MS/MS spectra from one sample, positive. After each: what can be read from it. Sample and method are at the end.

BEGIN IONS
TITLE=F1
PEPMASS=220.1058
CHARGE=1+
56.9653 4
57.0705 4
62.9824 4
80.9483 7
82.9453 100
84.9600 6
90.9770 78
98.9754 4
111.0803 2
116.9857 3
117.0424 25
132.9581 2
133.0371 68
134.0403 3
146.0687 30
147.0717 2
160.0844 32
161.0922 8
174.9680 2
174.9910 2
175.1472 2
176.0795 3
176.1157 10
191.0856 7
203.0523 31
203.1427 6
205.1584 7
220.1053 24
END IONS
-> Best ion formula, uncertain: C9H15N3NaO2+. The call may need more than this one scan. Elutes at 176 s.

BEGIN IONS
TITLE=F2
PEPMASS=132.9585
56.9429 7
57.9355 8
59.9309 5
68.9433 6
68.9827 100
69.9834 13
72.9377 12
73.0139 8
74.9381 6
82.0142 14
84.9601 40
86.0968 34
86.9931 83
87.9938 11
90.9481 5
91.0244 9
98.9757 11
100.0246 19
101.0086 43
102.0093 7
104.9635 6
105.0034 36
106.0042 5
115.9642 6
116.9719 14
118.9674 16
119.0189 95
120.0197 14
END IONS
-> Neutral losses: C2H4O2 to 72.9377. Elutes at 176 s.

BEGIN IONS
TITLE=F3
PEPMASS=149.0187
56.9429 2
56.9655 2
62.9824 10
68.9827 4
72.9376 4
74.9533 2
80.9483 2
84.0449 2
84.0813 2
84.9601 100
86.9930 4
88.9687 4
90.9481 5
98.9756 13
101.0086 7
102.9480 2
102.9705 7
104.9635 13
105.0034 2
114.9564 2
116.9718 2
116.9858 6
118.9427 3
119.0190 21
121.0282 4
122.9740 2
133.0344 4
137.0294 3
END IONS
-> Reads as inorganic or metal-containing ion. Confidence 0.80. Elutes at 177 s.

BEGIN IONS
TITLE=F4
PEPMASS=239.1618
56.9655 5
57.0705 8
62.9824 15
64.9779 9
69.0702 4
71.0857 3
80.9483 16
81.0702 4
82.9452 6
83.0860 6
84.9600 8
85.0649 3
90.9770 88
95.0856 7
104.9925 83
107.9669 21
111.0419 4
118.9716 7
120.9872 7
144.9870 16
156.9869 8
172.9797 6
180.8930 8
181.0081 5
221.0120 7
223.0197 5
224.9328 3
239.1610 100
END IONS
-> Low-mass fragments fit 83.0860 C6H11+. Elutes at 177 s.

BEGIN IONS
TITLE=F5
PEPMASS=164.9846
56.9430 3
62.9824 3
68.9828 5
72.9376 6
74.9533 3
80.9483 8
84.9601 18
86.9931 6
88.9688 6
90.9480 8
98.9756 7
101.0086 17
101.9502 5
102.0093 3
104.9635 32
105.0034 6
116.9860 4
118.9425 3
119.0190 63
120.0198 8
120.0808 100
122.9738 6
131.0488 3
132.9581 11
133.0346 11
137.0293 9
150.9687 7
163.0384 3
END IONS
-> Neutral losses: CH4O to 132.9581, C2H4O2 to 104.9635. Elutes at 177 s.

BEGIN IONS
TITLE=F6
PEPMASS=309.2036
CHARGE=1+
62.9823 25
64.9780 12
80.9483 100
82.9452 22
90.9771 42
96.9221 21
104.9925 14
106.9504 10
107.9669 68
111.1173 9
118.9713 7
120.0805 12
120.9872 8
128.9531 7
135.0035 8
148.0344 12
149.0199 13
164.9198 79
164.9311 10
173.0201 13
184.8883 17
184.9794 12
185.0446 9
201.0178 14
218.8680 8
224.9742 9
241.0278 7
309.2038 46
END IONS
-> Low-mass fragments fit 120.0805 C8H10N+, 111.1173 C8H15+. Elutes at 178 s.

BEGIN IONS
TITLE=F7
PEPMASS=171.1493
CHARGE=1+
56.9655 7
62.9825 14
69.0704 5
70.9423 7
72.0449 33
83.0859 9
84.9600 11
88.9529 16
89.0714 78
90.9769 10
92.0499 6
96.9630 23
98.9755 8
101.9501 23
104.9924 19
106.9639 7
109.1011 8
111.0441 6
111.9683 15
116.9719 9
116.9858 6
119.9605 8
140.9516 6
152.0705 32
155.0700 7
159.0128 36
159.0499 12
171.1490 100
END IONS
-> Ion C9H19N2O+, likely [M+H]+ of C9H18N2O; structure open. Elutes at 178 s.

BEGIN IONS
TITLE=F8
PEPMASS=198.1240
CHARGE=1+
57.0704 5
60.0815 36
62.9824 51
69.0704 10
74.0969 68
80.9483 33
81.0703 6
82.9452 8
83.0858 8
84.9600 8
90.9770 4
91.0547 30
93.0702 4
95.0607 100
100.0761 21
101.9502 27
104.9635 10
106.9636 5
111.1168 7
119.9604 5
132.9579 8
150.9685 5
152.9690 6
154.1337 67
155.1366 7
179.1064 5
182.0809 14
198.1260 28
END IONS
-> Best ion formula, uncertain: C9H16N3O2+. The call may need more than this one scan. Confidence 0.81. Elutes at 178 s.
Candidates for C9H15N3O2 [M+H]+, with the chance of each: Hercynine, C[N+](C)(C)C(Cc1cnc[nH]1)C(=O)[O-]: 0.53; other: 0.47
Peaks: 57.0704: C4H9+; 60.0815: C3H10N+; 69.0704: C5H9+; 74.0969: C4H12N+; 81.0703: C6H9+; 83.0858: C6H11+; 91.0547: C7H7+; 93.0702: C7H9+; 95.0607: C5H7N2+; 100.0761: C5H10NO+; 111.1168: C8H15+; 154.1337: C8H16N3+; 198.1260: precursor

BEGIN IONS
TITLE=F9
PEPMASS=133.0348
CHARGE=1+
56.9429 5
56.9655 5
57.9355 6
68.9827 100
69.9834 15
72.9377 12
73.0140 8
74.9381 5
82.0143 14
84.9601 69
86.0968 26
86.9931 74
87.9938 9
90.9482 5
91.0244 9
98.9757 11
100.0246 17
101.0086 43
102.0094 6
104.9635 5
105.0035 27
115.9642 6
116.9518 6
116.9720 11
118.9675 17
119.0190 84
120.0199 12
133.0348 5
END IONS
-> Probably not a sample metabolite as such: magnesium adduct ion, MgC3H9O4+. Confidence 0.57. Elutes at 178 s.

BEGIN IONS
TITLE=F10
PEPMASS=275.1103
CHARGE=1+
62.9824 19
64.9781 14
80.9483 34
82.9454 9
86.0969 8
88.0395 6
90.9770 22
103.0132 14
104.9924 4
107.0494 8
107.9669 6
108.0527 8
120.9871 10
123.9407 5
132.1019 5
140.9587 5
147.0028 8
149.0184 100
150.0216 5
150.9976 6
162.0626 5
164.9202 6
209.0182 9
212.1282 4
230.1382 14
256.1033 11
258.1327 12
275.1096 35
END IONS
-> Low-mass fragments fit 107.0494 C7H7O+, 88.0395 C3H6NO2+, 86.0969 C5H12N+. Elutes at 178 s.

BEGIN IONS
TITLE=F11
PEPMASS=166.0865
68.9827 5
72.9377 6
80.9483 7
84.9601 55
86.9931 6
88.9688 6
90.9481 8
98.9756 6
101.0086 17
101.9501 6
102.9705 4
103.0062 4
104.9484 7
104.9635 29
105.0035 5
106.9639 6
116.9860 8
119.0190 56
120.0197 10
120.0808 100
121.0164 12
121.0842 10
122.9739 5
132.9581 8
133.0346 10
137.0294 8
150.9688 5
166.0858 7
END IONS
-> Best ion formula, uncertain: C9H12NO2+. Much of the strong signal is not assigned to this ion. Elutes at 179 s.

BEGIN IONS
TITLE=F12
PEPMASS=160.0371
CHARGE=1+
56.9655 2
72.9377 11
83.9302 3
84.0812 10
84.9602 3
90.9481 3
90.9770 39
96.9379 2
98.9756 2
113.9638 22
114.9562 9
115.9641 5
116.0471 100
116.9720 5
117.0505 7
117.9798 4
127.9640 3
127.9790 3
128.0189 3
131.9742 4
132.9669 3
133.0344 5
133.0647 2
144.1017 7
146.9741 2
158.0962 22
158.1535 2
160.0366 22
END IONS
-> Neutral losses: CO2 to 116.0471. Elutes at 179 s.

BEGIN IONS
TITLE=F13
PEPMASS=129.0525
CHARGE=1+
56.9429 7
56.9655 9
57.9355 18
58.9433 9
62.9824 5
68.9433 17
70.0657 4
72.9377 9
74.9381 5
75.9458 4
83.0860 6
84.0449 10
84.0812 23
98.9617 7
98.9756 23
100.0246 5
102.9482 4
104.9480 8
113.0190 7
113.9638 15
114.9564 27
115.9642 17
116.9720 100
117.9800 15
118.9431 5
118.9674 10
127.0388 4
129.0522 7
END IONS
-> Low-mass fragments fit 84.0449 C4H6NO+. Elutes at 179 s.

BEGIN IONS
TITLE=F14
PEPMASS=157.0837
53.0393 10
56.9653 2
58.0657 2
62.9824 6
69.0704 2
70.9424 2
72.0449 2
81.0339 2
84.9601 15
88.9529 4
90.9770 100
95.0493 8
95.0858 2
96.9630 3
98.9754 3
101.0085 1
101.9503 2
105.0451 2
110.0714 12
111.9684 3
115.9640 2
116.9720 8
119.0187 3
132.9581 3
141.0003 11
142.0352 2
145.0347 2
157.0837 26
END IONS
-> Low-mass fragments fit 110.0714 C5H8N3+. Elutes at 180 s.

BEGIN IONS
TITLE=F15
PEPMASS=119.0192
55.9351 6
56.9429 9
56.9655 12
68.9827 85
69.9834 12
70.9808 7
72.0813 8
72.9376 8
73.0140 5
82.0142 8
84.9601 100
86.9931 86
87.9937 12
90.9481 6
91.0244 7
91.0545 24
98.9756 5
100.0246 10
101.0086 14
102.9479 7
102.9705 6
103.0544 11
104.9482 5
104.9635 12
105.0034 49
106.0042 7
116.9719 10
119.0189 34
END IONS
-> Probably not a sample metabolite as such: magnesium adduct ion, MgC2H7O4+. Confidence 0.71. Elutes at 181 s.

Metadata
Source: Nelumbo nucifera
Acquired on: Q Exactive
Study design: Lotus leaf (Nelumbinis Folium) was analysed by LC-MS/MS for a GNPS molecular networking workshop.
Material: leaf
Method: Q Exactive
Title: Workshop molecular network
Tags: Lotus leaf (Nelumbinis Folium), GNPS
Accession: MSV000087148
